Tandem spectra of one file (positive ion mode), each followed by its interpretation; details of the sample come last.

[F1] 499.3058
483.302 -> I=100
95.049 -> I=90 <C6H7O+>
97.065 -> I=82 <C6H9O+>
111.081 -> I=68 <C7H11O+>
465.292 -> I=52
161.096 -> I=46 <C11H13O+>
162.100 -> I=41
96.053 -> I=36
98.068 -> I=35
112.084 -> I=33
189.128 -> I=31 <C13H17O+>
190.131 -> I=31
105.070 -> I=30 <C8H9+>
147.117 -> I=27 <C11H15+>
107.086 -> I=27 <C8H11+>
123.081 -> I=25 <C8H11O+>
159.118 -> I=25 <C12H15+>
175.112 -> I=25 <C12H15O+>
133.101 -> I=25 <C10H13+>
119.086 -> I=24 <C9H11+>
145.101 -> I=23 <C11H13+>
160.120 -> I=22
146.105 -> I=22
95.086 -> I=21 <C7H11+>
172.120 -> I=21
93.070 -> I=20 <C7H9+>
139.075 -> I=20 <C8H11O2+>
109.101 -> I=19 <C8H13+>
Result: C30H43O6+; most likely C30H42O6 as [M+H]+. No structure assigned. Class: Steroids and steroid derivatives. It comes off at 4.4 min.
Structure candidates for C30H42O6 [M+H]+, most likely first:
  C=C(C)C=CC(=O)C(C)(O)C1C(O)CC2(C)C3CC=C4C(CC(O)C(=O)C4(C)C)C3(C)C(=O)CC12C, p=14%
  other, p=86%

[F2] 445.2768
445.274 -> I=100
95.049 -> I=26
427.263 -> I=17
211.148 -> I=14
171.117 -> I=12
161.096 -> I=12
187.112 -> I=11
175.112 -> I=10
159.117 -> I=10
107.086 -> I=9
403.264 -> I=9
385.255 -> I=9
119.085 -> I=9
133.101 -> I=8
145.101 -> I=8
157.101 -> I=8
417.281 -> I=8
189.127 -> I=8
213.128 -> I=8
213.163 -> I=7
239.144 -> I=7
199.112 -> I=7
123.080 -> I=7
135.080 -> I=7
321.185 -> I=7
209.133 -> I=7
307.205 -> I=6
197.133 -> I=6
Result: Losses from the precursor: CO to 417.281, C2H4O2 to 385.255. Low-mass fragments fit 171.117 C13H15+, 159.117 C12H15+, 157.101 C12H13+, 145.101 C11H13+, 135.080 C9H11O+, 133.101 C10H13+, 123.080 C8H11O+, 119.085 C9H11+, 107.086 C8H11+, 95.049 C6H7O+. It comes off at 4.4 min.

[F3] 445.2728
445.274 -> I=100 <precursor>
95.049 -> I=27 <C6H7O+>
427.263 -> I=15 <C30H35O2+ loss of H2O>
159.117 -> I=11 <C12H15+>
187.112 -> I=11 <C13H15O+>
161.096 -> I=11 <C11H13O+>
211.148 -> I=11 <C16H19+>
107.086 -> I=11 <C8H11+>
133.101 -> I=10 <C10H13+>
171.117 -> I=9 <C13H15+>
239.143 -> I=9 <C17H19O+>
145.101 -> I=9 <C11H13+>
119.086 -> I=8 <C9H11+>
189.127 -> I=8 <C13H17O+>
199.112 -> I=8 <C14H15O+>
157.101 -> I=8 <C12H13+>
175.112 -> I=8 <C12H15O+>
417.279 -> I=7 <C29H37O2+ loss of CO>
385.254 -> I=7 <C28H33O+ loss of C2H4O2>
403.265 -> I=7
265.158 -> I=7 <C19H21O+>
105.070 -> I=7 <C8H9+>
223.149 -> I=6 <C17H19+>
197.134 -> I=6 <C15H17+>
213.164 -> I=6 <C16H21+>
147.117 -> I=6 <C11H15+>
135.081 -> I=6 <C9H11O+>
303.174 -> I=6 <C22H23O+>
Result: Tentative composition C30H37O3+. Another ion of the same compound would help confirm this. It comes off at 4.5 min.

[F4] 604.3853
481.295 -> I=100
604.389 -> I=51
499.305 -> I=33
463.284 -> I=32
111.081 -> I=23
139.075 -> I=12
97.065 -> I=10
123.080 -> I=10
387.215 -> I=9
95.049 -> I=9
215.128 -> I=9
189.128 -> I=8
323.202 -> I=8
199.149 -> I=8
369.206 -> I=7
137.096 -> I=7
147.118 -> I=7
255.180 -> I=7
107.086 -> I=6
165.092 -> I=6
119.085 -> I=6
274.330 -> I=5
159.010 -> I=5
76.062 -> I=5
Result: Low-mass fragments fit 165.092 C10H13O2+, 137.096 C9H13O+, 123.080 C8H11O+, 119.085 C9H11+, 111.081 C7H11O+, 107.086 C8H11+, 97.065 C6H9O+, 95.049 C6H7O+. It comes off at 4.5 min.

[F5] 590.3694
113.096 -> I=100 <C7H13O+>
483.310 -> I=59 <C30H43O5+>
95.086 -> I=35 <C7H11+>
481.294 -> I=30 <C30H41O5+>
189.128 -> I=14 <C13H17O+>
501.322 -> I=13 <C30H45O6+ loss of C3H7NO2>
465.298 -> I=12
167.107 -> I=12 <C10H15O2+>
123.080 -> I=11 <C8H11O+>
111.080 -> I=11 <C7H11O+>
241.160 -> I=11 <C17H21O+>
439.288 -> I=9
499.308 -> I=9 <C30H43O6+ loss of C3H9NO2>
111.044 -> I=8 <C6H7O2+>
215.127 -> I=8 <C11H19O4+>
90.943 -> I=8
122.140 -> I=8
147.116 -> I=7 <C11H15+>
125.096 -> I=7 <C8H13O+>
220.974 -> I=7
463.294 -> I=6
316.282 -> I=6
107.085 -> I=6 <C8H11+>
Result: Tentative composition C33H52NO8+. It comes off at 4.5 min.

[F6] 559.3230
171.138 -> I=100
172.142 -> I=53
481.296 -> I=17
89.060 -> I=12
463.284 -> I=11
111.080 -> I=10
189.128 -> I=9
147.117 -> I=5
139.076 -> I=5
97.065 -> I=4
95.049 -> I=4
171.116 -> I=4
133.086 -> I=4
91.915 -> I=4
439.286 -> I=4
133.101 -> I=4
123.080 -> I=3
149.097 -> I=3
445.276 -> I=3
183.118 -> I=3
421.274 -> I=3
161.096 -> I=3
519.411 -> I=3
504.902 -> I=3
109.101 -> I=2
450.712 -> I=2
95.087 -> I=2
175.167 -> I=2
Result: Low-mass fragments fit 171.138 C10H19O2+, 111.080 C7H11O+, 89.060 C4H9O2+. It comes off at 4.5 min.

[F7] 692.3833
111.044 -> I=100 <C6H7O2+>
469.242 -> I=57 <C24H37O9+>
189.113 -> I=51 <C9H17O4+>
125.096 -> I=45 <C8H13O+>
97.101 -> I=45 <C7H13+>
522.289 -> I=24 <C24H44NO11+>
299.148 -> I=18 <C15H23O6+>
153.091 -> I=17 <C9H13O2+>
263.127 -> I=14 <C15H19O4+>
639.336 -> I=10 <C33H51O12+ loss of 2 H2O + NH3>
89.060 -> I=10 <C4H9O2+>
215.128 -> I=9 <C11H19O4+>
582.313 -> I=9 <C26H48NO13+>
487.255 -> I=8 <C24H39O10+>
171.102 -> I=8 <C9H15O3+>
83.050 -> I=7 <C5H7O+>
107.086 -> I=7 <C8H11+>
83.086 -> I=6 <C6H11+>
307.967 -> I=5
147.065 -> I=5 <C6H11O4+>
281.139 -> I=5 <C15H21O5+>
515.089 -> I=5
466.165 -> I=5
133.087 -> I=5 <C6H13O3+>
171.137 -> I=4
195.944 -> I=4
128.951 -> I=4
182.993 -> I=4
Result: Tentative composition C33H58NO14+. It comes off at 4.6 min.

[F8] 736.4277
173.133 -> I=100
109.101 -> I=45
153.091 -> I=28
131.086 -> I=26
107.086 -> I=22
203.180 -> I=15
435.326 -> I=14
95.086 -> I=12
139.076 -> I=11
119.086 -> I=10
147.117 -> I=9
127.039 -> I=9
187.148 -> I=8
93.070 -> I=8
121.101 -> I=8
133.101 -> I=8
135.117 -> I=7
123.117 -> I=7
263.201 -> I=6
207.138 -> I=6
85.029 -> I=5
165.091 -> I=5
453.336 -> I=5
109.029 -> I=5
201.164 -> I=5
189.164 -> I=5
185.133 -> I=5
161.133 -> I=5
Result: Tentative formulas, best first: C39H62NO12+, score 0.61. Under C39H62NO12+: peaks explained: 453.336 C30H45O3+, 435.326 C30H43O2+, 263.201 C17H27O2+, 207.138 C13H19O2+, 203.180 C15H23+, 201.164 C15H21+, 189.164 C14H21+, 187.148 C14H19+, 185.133 C14H17+, 173.133 C13H17+, 165.091 C10H13O2+, 161.133 C12H17+, 153.091 C9H13O2+, 147.117 C11H15+, 139.076 C8H11O2+, 135.117 C10H15+, 133.101 C10H13+, 131.086 C10H11+, 127.039 C6H7O3+, 123.117 C9H15+, 121.101 C9H13+, 119.086 C9H11+, 109.101 C8H13+, 109.029 C6H5O2+, 107.086 C8H11+, 95.086 C7H11+, 93.070 C7H9+, 85.029 C4H5O2+. It comes off at 4.6 min.

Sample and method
Species: Cucumis melo
Acquired on: Q Exactive
Preparation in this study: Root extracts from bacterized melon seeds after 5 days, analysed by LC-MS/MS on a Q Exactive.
Sample metadata: setting: root position: inicio; material: seed root; time: 5 days; treatment: uninoculated control
Dataset: Bacterized roots 3
